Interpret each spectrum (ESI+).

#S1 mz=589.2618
high (>50%): 589.2619 [precursor]. low (<15%): 55.0551 [C4H7+], 69.0342 [C4H5O+], 69.0706 [C5H9+], 79.0550 [C6H7+], 81.0340 [C5H5O+], 81.0704 [C6H9+], 85.0290 [C4H5O2+], 93.0704 [C7H9+], 95.0861 [C7H11+], 105.0703 [C8H9+], 107.0858 [C8H11+], 109.1018 [C8H13+], 119.0861 [C9H11+], 121.1015 [C9H13+], 123.1170 [C9H15+], 133.1005 [C10H13+], 149.1332 [C11H17+], 177.0549 [C10H9O3+], 305.2494, 323.2595 [C20H35O3+], 379.1001 [C16H20NaO9+].
Annotation: Best ion formula, uncertain: C29H42NaO11+. Energy setting: 27.5.

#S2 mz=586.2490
high (>50%): 209.0806 [C11H13O4+]. mid (15-50%): 106.0416 [C7H6O+•], 121.0650 [C8H9O+], 149.0596 [C9H9O2+], 177.0545 [C10H9O3+], 181.0858 [C10H13O3+]. low (<15%): 78.0471, 91.0547 [C7H7+], 93.0340 [C6H5O+], 93.0705 [C7H9+], 95.0495 [C6H7O+], 103.0545 [C8H7+], 105.0703 [C8H9+], 125.0597 [C7H9O2+], 133.0650 [C9H9O+], 134.0363, 137.0596 [C8H9O2+], 153.0908 [C9H13O2+], 161.0596 [C10H9O2+], 163.0753 [C10H11O2+], 191.0703 [C11H11O3+], 193.0859 [C11H13O3+].
Annotation: Tentatively Citrusin B, COc1cc(C(O)C(CO)Oc2c(OC)cc(C=CCO)cc2OC)ccc1OC1OC(CO)C(O)C(O)C1O or a related isomer (C27H36O13, [M+NH4]+). Energy setting: 27.5.
Candidates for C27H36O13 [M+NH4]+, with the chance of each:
  Citrusin B, COc1cc(C(O)C(CO)Oc2c(OC)cc(C=CCO)cc2OC)ccc1OC1OC(CO)C(O)C(O)C1O, p=0.29
  Guaiacylglycerol beta-sinapyl ether 7-O-glucoside, COc1cc(C(OC2OC(CO)C(O)C(O)C2O)C(CO)Oc2c(OC)cc(C=CCO)cc2OC)ccc1O, p=0.11
  COc1cc(C(O)C(CO)Oc2c(OC)cc(C=CCOC3OC(CO)C(O)C(O)C3O)cc2OC)ccc1O, p=0.03
  not listed, p=0.57

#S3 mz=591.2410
high (>50%): 375.1411 [C18H24NaO7+]. mid (15-50%): 239.0887 [C10H16NaO5+]. low (<15%): 105.0702, 127.0005 [C3H4NaO4+], 145.1012, 271.1302 [C15H20NaO3+], 331.1512 [C17H24NaO5+], 376.1445.
Annotation: Best ion formula, uncertain: C28H40NaO12+. Energy setting: 27.5.

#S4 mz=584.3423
high (>50%): 83.0498 [C5H7O+], 95.0496 [C6H7O+]. mid (15-50%): 55.0550 [C4H7+], 91.0547 [C7H7+], 93.0703 [C7H9+], 101.0603 [C5H9O2+], 105.0702 [C8H9+], 107.0858 [C8H11+], 119.0856 [C9H11+], 133.0648 [C9H9O+], 145.1010 [C11H13+], 173.0964 [C12H13O+], 183.1013 [C10H15O3+], 191.1065 [C12H15O2+], 231.1375 [C15H19O2+]. low (<15%): 109.0650 [C7H9O+], 117.0701 [C9H9+], 131.0852 [C10H11+], 133.1012 [C10H13+], 151.0752 [C9H11O2+], 163.1116 [C11H15O+], 203.1429 [C14H19O+].
Annotation: Best ion formula, uncertain: C30H50NO10+. Energy setting: 27.5.

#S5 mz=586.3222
high (>50%): 95.0497 [C6H7O+], 105.0705 [C8H9+], 129.0701 [C10H9+], 143.0854 [C11H11+], 171.0804 [C12H11O+], 229.1227 [C15H17O2+]. mid (15-50%): 91.0548 [C7H7+], 117.0700 [C9H9+], 119.0860 [C9H11+], 128.0623 [C10H8+•], 131.0859 [C10H11+], 133.0649 [C9H9O+], 147.0807 [C10H11O+], 157.1016 [C12H13+], 159.1169 [C12H15+], 161.0966 [C11H13O+], 169.1015 [C13H13+], 189.0913 [C12H13O2+], 201.1273 [C14H17O+], 247.1333 [C15H19O3+], 515.3029, 533.3138.
Annotation: Best ion formula, uncertain: C29H48NO11+. Energy setting: 27.5.

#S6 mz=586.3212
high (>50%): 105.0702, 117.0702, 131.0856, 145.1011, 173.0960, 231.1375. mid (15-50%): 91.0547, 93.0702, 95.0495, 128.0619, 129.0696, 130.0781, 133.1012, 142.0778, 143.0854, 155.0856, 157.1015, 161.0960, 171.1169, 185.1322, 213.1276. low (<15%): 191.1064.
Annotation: Candidate ion formulas, none certain: C29H48NO11+, score 0.69. Under C29H48NO11+: main product ions: 231.1375 C15H19O2+, 213.1276 C15H17O+, 191.1064 C12H15O2+, 185.1322 C14H17+, 173.0960 C12H13O+, 171.1169 C13H15+, 161.0960 C11H13O+, 157.1015 C12H13+, 155.0856 C12H11+, 145.1011 C11H13+, 143.0854 C11H11+, 133.1012 C10H13+, 131.0856 C10H11+, 129.0696 C10H9+, 117.0702 C9H9+, 105.0702 C8H9+, 95.0495 C6H7O+, 93.0702 C7H9+, 91.0547 C7H7+. Energy setting: 27.5.

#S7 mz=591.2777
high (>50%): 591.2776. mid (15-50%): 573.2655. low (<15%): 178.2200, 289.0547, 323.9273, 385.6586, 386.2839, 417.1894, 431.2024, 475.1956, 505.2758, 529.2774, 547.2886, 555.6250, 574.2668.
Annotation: Ion C29H44NaO11+, likely [M+Na]+ of C29H44O11; structure open. Energy setting: 27.5.

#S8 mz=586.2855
high (>50%): 91.0547 [C7H7+], 105.0702 [C8H9+], 143.0856 [C11H11+], 145.1011 [C11H13+], 163.0389 [C9H7O3+], 173.0961 [C12H13O+], 231.1381 [C15H19O2+]. mid (15-50%): 93.0703 [C7H9+], 95.0497 [C6H7O+], 117.0700 [C9H9+], 119.0857 [C9H11+], 128.0621 [C10H8+•], 129.0699 [C10H9+], 131.0856 [C10H11+], 133.1011 [C10H13+], 157.1010 [C12H13+], 161.0962 [C11H13O+], 164.0424, 185.1323 [C14H17+], 191.1068 [C12H15O2+], 203.1430 [C14H19O+], 213.1273 [C15H17O+].
Annotation: Ion C28H44NO12+, likely [M+NH4]+ of C28H40O12; structure open. Energy setting: 27.5.
